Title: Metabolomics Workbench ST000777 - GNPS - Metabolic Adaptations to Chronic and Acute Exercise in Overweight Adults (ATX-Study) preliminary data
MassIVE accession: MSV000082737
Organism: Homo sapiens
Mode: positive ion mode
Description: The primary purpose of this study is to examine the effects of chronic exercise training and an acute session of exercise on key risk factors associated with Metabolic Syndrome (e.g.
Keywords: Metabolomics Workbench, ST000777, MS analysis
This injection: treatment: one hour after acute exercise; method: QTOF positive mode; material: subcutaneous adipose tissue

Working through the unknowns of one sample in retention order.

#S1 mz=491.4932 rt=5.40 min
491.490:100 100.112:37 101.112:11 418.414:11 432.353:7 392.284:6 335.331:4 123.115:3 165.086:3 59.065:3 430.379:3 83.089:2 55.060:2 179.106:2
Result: Formula candidates: C32H63N2O+ 0.13. By mass alone: 100.112 C6H14N+.

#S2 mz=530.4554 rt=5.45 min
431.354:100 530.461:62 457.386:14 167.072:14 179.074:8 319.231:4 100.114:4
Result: Formula candidates: C34H60NO3+ 0.65. The first would be C34H59NO3 as [M+H]+.

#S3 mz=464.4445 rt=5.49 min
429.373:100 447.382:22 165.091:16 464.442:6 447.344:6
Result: Ion formula probably C30H58NO2+. This ion alone may not settle the call. Much of the strong signal is not assigned to this ion.

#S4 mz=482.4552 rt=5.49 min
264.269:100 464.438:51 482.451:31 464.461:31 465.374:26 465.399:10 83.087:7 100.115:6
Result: Composition C30H60NO3+; not identified further. A better scan would help confirm this.

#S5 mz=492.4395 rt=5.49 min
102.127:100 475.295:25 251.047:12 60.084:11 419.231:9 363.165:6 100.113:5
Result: Ion formula probably C31H58NO3+. A better scan would help confirm this.

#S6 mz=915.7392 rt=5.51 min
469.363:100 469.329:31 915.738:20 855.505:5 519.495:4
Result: Ion formula probably C58H100NaO6+. A better scan would help confirm this.
Peak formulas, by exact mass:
  915.738 = C58H100NaO6+ (precursor)
  519.495 = C38H63+
  469.363 = C29H50NaO3+
  469.329 = C28H46NaO4+

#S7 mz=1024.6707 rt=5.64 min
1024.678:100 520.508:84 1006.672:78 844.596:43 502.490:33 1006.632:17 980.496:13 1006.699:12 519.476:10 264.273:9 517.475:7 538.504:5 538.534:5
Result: Ion formula probably C52H98NO18+.

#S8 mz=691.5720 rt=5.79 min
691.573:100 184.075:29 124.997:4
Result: Ion C38H80N2O6P+, likely [M+H]+ of C38H79N2O6P; structure open. A better scan would help confirm this.
Peak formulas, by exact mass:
  691.573 = C38H80N2O6P+ (precursor)
  184.075 = C12H10NO+

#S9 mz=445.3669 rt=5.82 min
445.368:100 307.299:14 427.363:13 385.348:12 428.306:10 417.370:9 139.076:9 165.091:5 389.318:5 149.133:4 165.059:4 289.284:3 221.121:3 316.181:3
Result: Ion formula probably C29H49O3+.

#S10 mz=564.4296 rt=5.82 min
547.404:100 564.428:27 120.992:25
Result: Ion C30H62NO6S+, likely [M+NH4]+ of C30H58O6S; structure open. A better scan would help confirm this.
Structure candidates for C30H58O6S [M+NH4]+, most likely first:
  43% Propanoic acid, 3,3'-sulfonylbis-, didodecyl ester, CCCCCCCCCCCCOC(=O)CCS(=O)(=O)CCC(=O)OCCCCCCCCCCCC
  57% something else
Peak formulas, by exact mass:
  564.428 = C30H62NO6S+ (precursor)
  547.404 = C30H59O6S+ (loss of NH3)

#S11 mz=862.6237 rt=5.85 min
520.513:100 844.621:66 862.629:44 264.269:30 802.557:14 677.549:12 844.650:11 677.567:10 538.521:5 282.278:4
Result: Composition C46H88NO13+; not identified further. A better scan would help confirm this.

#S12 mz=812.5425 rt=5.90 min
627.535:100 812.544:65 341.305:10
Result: Ion formula probably C44H79NO10P+. Likely class: Glycerophospholipids.
Peak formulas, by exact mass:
  812.544 = C44H79NO10P+ (precursor)
  627.535 = C41H71O4+
  341.305 = C21H41O3+

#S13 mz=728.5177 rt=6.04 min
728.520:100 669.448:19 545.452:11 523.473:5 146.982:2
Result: Ion C38H76NNaO8P+, likely [M+Na]+ of C38H76NO8P; structure open. Likely class: Glycerophospholipids.
Peak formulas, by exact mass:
  728.520 = C38H76NNaO8P+ (precursor)
  669.448 = C35H67NaO8P+ (loss of C3H9N)
  545.452 = C33H62NaO4+
  523.473 = C33H63O4+
  146.982 = C2H5NaO4P+

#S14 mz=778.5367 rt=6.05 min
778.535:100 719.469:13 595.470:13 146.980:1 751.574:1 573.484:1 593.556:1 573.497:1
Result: Ion formula probably C42H78NNaO8P+.

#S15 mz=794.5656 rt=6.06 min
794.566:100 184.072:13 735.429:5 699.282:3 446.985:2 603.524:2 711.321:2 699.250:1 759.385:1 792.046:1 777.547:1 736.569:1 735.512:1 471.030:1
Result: Ion formula probably C45H81NO8P+.

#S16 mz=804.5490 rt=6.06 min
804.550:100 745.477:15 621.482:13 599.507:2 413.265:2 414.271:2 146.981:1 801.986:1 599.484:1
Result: Ion C44H80NNaO8P+, likely [M+Na]+ of C44H80NO8P; structure open.
Peak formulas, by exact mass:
  804.550 = C44H80NNaO8P+ (precursor)
  745.477 = C41H71NaO8P+ (loss of C3H9N)
  146.981 = C2H5NaO4P+

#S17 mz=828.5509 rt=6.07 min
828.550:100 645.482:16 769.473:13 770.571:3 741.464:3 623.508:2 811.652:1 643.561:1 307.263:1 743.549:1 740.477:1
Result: Ion C46H80NNaO8P+, likely [M+Na]+ of C46H80NO8P; structure open.

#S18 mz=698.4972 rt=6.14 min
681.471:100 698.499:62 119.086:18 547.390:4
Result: Ion formula probably C42H68NO7+.
Structure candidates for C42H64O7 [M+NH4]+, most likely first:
  14% CCCCCCCCCCCCCCCCCC(=O)OCC(O)C1OC(c2ccc(C)c(C)c2)OC2COC(c3ccc(C)c(C)c3)OC21
  86% something else
Peak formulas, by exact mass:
  698.499 = C42H68NO7+ (precursor)
  681.471 = C42H65O7+ (loss of NH3)
  119.086 = C9H11+

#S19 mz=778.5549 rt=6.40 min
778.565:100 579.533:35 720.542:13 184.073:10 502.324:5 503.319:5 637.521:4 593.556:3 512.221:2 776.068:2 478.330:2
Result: Tentatively the lipid PS 35:0 (C41H80NO10P, [M+H]+).
Peak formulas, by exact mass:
  778.565 = C41H81NO10P+ (precursor)
  637.521 = C38H72NO4P+•
  579.533 = C37H71O4+
  478.330 = C24H49NO6P+
  184.073 = C5H15NO4P+

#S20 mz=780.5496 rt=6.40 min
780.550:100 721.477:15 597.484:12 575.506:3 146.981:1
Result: Ion C42H80NNaO8P+, likely [M+Na]+ of C42H80NO8P; structure open. A better scan would help confirm this.
Peak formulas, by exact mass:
  780.550 = C42H80NNaO8P+ (precursor)
  721.477 = C39H71NaO8P+ (loss of C3H9N)
  146.981 = C2H5NaO4P+

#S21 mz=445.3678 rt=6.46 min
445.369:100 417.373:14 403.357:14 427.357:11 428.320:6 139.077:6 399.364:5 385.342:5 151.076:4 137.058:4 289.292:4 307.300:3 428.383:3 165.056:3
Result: Ion formula probably C29H49O3+. A better scan would help confirm this.
Peak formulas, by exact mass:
  445.369 = C29H49O3+ (precursor)
  427.357 = C29H47O2+ (loss of H2O)
  417.373 = C28H49O2+ (loss of CO)
  403.357 = C27H47O2+ (loss of C2H2O)
  399.364 = C28H47O+ (loss of CH2O2)
  307.300 = C21H39O+
  151.076 = C9H11O2+

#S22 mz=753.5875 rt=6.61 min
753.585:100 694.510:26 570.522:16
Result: Composition C41H83N2NaO6P+; not identified further. A better scan would help confirm this.

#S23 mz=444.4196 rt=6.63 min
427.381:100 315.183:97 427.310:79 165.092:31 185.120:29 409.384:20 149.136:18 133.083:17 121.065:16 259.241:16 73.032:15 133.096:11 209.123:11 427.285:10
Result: Mass differences fit H2O + NH3 to 409.384. By mass alone: 121.065 C8H9O+.

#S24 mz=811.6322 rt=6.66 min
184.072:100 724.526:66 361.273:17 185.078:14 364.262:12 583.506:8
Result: Ion C46H88N2O7P+, likely [M+NH4]+ of C46H84NO7P; structure open.
Peak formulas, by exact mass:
  724.526 = C41H75NO7P+ (loss of C5H13N)
  361.273 = C23H37O3+
  184.072 = C9H12O4+•

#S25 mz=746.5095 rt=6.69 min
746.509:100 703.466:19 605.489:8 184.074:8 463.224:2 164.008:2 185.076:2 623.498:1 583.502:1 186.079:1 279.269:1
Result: Ion formula probably C41H74NNaO7P+. This ion alone may not settle the call.
Peak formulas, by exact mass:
  746.509 = C41H74NNaO7P+ (precursor)
  703.466 = C39H69NaO7P+ (loss of C2H5N)
  605.489 = C39H66NaO3+
  463.224 = C23H37NaO6P+
  279.269 = C19H35O+
  164.008 = C2H8NNaO4P+

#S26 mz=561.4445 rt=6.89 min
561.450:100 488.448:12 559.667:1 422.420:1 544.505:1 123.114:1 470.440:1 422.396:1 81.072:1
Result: Ion formula probably C33H62NaO5+. This ion alone may not settle the call.

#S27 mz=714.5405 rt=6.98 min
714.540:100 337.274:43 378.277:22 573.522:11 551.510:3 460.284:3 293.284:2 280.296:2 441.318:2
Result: Ion formula probably C40H77NO7P+.
Peak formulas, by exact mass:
  714.540 = C40H77NO7P+ (precursor)
  573.522 = C38H69O3+
  460.284 = C23H43NO6P+
  378.277 = C19H41NO4P+
  337.274 = C21H37O3+
  293.284 = C20H37O+

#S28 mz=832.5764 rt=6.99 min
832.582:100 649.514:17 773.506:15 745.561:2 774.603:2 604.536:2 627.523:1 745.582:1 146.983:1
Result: Ion C46H84NNaO8P+, likely [M+Na]+ of C46H84NO8P; structure open.
Peak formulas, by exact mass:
  832.582 = C46H84NNaO8P+ (precursor)
  773.506 = C43H75NaO8P+ (loss of C3H9N)

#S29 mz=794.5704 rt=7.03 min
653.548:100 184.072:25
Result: Composition C45H81NO8P+; not identified further.
